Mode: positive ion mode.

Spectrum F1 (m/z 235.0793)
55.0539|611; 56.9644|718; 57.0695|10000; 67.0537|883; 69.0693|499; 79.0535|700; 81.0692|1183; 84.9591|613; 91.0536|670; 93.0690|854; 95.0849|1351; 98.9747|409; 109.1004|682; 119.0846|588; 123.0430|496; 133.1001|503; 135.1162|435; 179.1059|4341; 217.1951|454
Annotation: Fragments with one fitting formula: 133.1001 C10H13+, 119.0846 C9H11+, 109.1004 C8H13+, 95.0849 C7H11+, 93.0690 C7H9+, 91.0536 C7H7+, 81.0692 C6H9+, 79.0535 C6H7+, 67.0537 C5H7+, 57.0695 C4H9+, 55.0539 C4H7+. Retention time: 6.1 min.

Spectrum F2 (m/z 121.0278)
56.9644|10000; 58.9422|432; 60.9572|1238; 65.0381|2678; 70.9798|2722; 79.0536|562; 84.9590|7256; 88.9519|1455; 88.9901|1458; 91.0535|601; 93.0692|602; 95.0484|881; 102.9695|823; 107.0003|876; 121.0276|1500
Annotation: Probably not a sample metabolite as such: calcium adduct ion, CaCH9N2O2+. Retention time: 6.0 min.

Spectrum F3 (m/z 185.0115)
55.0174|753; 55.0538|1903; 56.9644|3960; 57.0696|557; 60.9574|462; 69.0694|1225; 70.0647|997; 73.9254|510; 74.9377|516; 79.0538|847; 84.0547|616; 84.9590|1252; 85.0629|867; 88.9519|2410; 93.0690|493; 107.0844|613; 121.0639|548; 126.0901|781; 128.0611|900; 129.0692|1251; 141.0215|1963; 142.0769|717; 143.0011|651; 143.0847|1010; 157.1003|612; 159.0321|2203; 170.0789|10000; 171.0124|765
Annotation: Neutral losses: CO2 to 141.0215. Fragments with one fitting formula: 55.0174 C3H3O+. Retention time: 6.0 min.

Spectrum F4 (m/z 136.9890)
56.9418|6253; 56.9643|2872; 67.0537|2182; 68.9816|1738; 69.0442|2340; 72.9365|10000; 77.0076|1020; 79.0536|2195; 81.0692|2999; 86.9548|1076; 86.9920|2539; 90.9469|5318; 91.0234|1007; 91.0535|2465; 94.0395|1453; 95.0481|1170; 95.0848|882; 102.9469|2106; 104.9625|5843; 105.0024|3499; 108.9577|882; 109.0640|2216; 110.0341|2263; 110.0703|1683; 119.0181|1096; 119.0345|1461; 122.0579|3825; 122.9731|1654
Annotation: Probably not a sample metabolite as such: iron adduct ion, FeC2H9O3+. Retention time: 6.0 min.

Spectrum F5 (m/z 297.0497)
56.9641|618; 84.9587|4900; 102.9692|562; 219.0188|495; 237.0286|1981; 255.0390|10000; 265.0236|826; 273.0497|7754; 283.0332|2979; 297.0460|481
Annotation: Neutral losses: C2H2O to 255.0390, C2H4O2 to 237.0286. Retention time: 6.1 min.

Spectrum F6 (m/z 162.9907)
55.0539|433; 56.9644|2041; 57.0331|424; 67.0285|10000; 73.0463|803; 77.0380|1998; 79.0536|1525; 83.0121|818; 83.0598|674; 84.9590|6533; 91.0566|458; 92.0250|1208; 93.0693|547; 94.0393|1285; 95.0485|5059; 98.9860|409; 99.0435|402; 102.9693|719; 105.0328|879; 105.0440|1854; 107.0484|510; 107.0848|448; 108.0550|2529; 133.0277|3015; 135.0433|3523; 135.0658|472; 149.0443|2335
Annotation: Fragments with one fitting formula: 83.0121 C4H3O2+, 67.0285 C3H3N2+. Retention time: 6.0 min.

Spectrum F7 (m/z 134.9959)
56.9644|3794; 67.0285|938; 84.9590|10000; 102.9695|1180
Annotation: Probably not a sample metabolite as such: calcium adduct ion, CaC2H7O4+. Retention time: 6.0 min.

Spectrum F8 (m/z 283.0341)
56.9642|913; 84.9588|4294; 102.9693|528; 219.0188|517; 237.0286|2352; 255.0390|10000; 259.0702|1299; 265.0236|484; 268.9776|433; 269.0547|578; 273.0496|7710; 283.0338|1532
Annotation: Probably not a sample metabolite as such: calcium adduct ion, CaC8H11N4O5+. Retention time: 6.1 min.

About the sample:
Organism or sample type: Homo sapiens
Instrument: Orbitrap Fusion Lumos
Study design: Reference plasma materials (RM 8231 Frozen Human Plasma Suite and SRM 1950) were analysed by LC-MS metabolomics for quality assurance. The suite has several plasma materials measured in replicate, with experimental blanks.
Method: C18 HSS T3, positive mode
Material: plasma (NIST RM 8231 suite)
Group: suite 2 material C
Extract: cold ethanol protein precipitation
Project: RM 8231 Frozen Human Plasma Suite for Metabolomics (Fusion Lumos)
